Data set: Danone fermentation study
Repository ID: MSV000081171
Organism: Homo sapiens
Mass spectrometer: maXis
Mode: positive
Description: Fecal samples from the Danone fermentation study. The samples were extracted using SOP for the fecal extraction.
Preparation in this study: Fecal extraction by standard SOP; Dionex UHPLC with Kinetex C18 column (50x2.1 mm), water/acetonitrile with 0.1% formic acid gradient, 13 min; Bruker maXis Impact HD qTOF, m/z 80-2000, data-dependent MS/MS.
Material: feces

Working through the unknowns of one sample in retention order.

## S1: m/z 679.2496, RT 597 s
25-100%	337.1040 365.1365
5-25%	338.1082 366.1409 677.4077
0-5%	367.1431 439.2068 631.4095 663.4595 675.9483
Ranked ion formulas (unconfirmed): C35H39N2O12+, score 0.09. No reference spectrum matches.

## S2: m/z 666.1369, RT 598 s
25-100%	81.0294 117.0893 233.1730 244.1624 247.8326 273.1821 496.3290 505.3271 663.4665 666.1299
Likely inorganic or metal-containing ion. This scan alone may not settle the call. (p = 0.63)

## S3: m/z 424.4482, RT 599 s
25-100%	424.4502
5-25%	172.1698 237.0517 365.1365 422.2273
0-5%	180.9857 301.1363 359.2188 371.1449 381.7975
Ion formula probably C28H58NO+. This scan alone may not settle the call.

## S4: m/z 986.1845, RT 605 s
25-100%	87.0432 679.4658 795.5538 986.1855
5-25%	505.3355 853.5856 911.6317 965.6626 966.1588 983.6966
Small ions: 87.0432 C4H7O2+. No confident formula. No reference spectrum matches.

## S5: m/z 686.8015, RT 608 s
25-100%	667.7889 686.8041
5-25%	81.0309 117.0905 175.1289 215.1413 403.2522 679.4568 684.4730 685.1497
Small ions: 117.0905 C6H13O2+. No confident formula. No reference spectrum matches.

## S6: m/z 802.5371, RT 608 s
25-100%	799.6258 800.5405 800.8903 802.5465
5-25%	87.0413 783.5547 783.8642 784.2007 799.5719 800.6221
No confident formula. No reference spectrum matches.

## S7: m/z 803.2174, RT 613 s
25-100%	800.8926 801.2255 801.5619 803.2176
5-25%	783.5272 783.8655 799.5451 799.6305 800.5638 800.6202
No confident formula. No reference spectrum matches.

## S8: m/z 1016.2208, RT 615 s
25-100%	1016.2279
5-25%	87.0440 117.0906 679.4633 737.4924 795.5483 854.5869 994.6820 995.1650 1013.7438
Small ions: 117.0906 C6H13O2+, 87.0440 C4H7O2+. No confident formula. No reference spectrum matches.

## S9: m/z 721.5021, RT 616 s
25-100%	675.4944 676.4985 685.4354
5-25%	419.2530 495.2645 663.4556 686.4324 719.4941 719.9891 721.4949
Ion formula probably C44H70N2O4P+. This ion alone may not settle the call.

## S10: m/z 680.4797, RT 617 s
25-100%	327.0797 383.1410 439.2048 495.2649 [C30H40O4P+] 551.3289 607.3906 [C38H56O4P+ (loss of C4H11N)] 663.4522 [C42H64O4P+ (loss of NH3)] 664.4560
5-25%	365.1337 552.3295
Likely Tris(2,4-di-tert-butylphenyl)phosphate, CC(C)(C)c1ccc(OP(=O)(Oc2ccc(C(C)(C)C)cc2C(C)(C)C)Oc2ccc(C(C)(C)C)cc2C(C)(C)C)c(C(C)(C)C)c1 (C42H63O4P, [M+NH4]+). (p = 0.78).
Structure candidates for C42H63O4P [M+NH4]+, most likely first: Tris(2,4-di-tert-butylphenyl)phosphate, CC(C)(C)c1ccc(OP(=O)(Oc2ccc(C(C)(C)C)cc2C(C)(C)C)Oc2ccc(C(C)(C)C)cc2C(C)(C)C)c(C(C)(C)C)c1 0.78 | none of these 0.22

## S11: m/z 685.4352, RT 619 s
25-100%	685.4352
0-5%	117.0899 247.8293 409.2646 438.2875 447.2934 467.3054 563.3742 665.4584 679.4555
Ion formula probably C42H63NaO4P+. This ion alone may not settle the call.

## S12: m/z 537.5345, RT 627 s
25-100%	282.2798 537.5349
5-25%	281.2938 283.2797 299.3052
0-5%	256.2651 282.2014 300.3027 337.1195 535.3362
Composition C34H69N2O2+; not identified further. This scan alone may not settle the call.

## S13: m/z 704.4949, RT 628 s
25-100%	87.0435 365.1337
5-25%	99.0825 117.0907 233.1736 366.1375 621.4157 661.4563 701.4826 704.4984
Small ions: 117.0907 C6H13O2+, 87.0435 C4H7O2+. No confident formula. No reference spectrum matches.

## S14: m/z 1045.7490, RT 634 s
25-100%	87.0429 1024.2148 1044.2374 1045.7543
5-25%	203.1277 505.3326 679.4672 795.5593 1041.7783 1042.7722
Small ions: 87.0429 C4H7O2+. No confident formula. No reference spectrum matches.

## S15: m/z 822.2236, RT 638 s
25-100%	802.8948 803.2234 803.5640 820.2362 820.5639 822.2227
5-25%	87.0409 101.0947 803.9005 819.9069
No confident formula. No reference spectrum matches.

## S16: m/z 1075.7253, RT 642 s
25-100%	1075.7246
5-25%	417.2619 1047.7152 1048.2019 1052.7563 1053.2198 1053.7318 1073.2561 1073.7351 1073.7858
No confident formula. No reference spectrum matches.

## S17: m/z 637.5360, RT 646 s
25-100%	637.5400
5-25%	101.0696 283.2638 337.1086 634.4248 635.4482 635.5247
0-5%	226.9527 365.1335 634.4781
Likely inorganic or metal-containing ion. This scan alone may not settle the call. (p = 0.78)

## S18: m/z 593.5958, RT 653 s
25-100%	310.3095 [C20H40NO+] 311.3147 327.3372 593.5972 [precursor]
5-25%	309.3214 590.7267 591.3825 591.4982
0-5%	534.6571 591.0552
Tentatively CCCCCCCCCCCCCCCCCC(=O)NCCNC(=O)CCCCCCCCCCCCCCCCC or a related isomer (C38H76N2O2, [M+H]+). This scan alone may not settle the call. (p = 0.65).
Structure candidates for C38H76N2O2 [M+H]+, most likely first: CCCCCCCCCCCCCCCCCC(=O)NCCNC(=O)CCCCCCCCCCCCCCCCC 0.65 | CC(C)CCCCCCCCCCCCCCC(=O)NCCNC(=O)CCCCCCCCCCCCCCC(C)C 0.03 | none of these 0.32

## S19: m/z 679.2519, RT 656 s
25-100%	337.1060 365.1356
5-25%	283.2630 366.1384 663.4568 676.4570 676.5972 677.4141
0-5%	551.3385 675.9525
Ranked ion formulas (unconfirmed): C40H39O10+, score 0.34. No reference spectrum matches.

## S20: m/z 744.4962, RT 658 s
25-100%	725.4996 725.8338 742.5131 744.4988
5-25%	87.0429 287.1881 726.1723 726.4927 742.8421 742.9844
Small ions: 87.0429 C4H7O2+. No confident formula. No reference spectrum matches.

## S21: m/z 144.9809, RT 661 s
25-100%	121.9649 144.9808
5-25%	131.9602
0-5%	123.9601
Likely inorganic or metal-containing ion. (p = 0.80)

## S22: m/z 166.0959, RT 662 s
25-100%	124.0857 [C6H10N3+ (loss of C2H2O)] 166.0979 [precursor]
5-25%	123.0915 [C7H11N2+ (loss of HNCO)] 125.0721 148.0855 [C8H10N3+ (loss of H2O)]
0-5%	82.0662 149.9196
Likely formula C8H11N3O ([M+H]+, ion C8H12N3O+). (p = 0.89).
Structure candidates for C8H11N3O [M+H]+, most likely first: CC(=O)Nc1ccc(C)c(N)n1 (in silico) 0.08 | CC(=O)Nc1cc(C)cc(N)n1 (in silico) 0.04 | CC(=O)Nc1nc(N)ccc1C (in silico) 0.03 | none of these 0.85

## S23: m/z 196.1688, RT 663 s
25-100%	196.1691 [precursor]
5-25%	95.0848 [C7H11+] 99.0789 [C6H11O+ (loss of C6H11N)] 154.1592 155.1417 [C10H19O+ (loss of C2H3N)]
0-5%	81.0693 [C6H9+] 85.0654 100.0788 140.0866 156.1473
Composition C12H22NO+; not identified further. This scan alone may not settle the call. (p = 0.96)

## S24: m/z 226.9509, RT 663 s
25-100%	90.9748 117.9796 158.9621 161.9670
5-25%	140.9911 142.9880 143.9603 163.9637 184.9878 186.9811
Likely inorganic or metal-containing ion. (p = 0.80)

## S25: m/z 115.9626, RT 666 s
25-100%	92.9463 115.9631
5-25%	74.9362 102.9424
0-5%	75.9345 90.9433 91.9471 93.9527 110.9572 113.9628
Likely inorganic or metal-containing ion. This scan alone may not settle the call. (p = 0.77)

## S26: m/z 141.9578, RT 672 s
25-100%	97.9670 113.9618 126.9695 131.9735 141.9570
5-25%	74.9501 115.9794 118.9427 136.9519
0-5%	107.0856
Likely inorganic or metal-containing ion. (p = 0.80)

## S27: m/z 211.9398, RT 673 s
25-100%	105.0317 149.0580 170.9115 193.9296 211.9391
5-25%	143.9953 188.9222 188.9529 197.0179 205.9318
Likely inorganic or metal-containing ion. This scan alone may not settle the call. (p = 0.72)

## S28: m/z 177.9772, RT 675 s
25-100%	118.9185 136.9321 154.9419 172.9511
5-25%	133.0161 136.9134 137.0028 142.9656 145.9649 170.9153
Likely inorganic or metal-containing ion. (p = 0.80)

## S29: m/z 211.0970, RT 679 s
25-100%	105.0321 [C7H5O+ benzoyl] 149.0584 [C9H9O2+ (loss of C2H6O2)] 188.9232
5-25%	136.9248 150.0639 170.9126 173.9495 176.9199 183.8872 198.9610
Likely 2-(2-Hydroxyethoxy)ethyl benzoate, O=C(OCCOCCO)c1ccccc1 (C11H14O4, [M+H]+). Likely class: Benzene and substituted derivatives. (p = 0.74).
Structure candidates for C11H14O4 [M+H]+, most likely first: 2-(2-Hydroxyethoxy)ethyl benzoate, O=C(OCCOCCO)c1ccccc1 0.74 | none of these 0.26

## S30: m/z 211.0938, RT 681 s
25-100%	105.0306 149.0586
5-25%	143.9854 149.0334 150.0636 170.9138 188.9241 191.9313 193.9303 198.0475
Ion formula probably C9H16NaO4+. The call may need more than this one scan.

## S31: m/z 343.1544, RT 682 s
25-100%	163.0746 [C10H11O2+]
5-25%	105.0334 [C7H5O+] 164.0732 283.0237
0-5%	81.0707 100.9838 161.9686 162.8610 285.8851 311.8325
Tentatively Di(propylene glycol) dibenzoate, CC(COCC(C)OC(=O)c1ccccc1)OC(=O)c1ccccc1 or a related isomer (C20H22O5, [M+H]+). This scan alone may not settle the call. (p = 0.69).
Structure candidates for C20H22O5 [M+H]+, most likely first: Di(propylene glycol) dibenzoate, CC(COCC(C)OC(=O)c1ccccc1)OC(=O)c1ccccc1 0.46 | 2-(2-benzoyloxypropoxy)propyl benzoate, CC(COC(=O)c1ccccc1)OCC(C)OC(=O)c1ccccc1 0.06 | 3-(3-benzoyloxypropoxy)propyl benzoate, O=C(OCCCOCCCOC(=O)c1ccccc1)c1ccccc1 0.05 | none of these 0.43

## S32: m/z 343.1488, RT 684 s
25-100%	163.0750 [C10H11O2+]
5-25%	105.0317 164.0792
0-5%	149.0552 272.8336 295.8845 296.3676 318.8888
Ion formula probably C19H23N2O2S+. This scan alone may not settle the call. (p = 0.73)

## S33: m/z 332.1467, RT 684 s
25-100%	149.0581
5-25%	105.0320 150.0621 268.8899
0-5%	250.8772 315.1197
No confident formula. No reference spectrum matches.

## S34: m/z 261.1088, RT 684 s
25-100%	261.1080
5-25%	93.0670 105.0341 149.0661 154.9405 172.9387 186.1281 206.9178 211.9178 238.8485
Ion formula probably C13H18NaO4+. This ion alone may not settle the call.
